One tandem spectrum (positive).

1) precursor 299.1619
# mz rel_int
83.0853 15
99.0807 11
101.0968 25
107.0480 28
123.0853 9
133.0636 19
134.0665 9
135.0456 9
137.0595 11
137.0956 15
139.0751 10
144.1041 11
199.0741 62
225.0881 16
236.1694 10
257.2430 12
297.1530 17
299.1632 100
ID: Tentatively cyclandelate, CC1CC(OC(=O)C(O)c2ccccc2)CC(C)(C)C1 (C17H24O3, [M+Na]+). tR 4.0 min.

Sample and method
Listed for the study as a whole: Homo sapiens, environmental samples
Instrument: maXis
Preparation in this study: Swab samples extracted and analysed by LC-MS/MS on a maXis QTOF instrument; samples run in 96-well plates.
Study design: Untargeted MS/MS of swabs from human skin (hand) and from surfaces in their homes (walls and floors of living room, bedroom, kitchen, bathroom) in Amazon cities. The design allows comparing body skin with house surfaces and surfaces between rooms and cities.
Material: house floor surface
Project: Amazon skin and environmental samples
Keywords: Amazon, skin, environment
Accession: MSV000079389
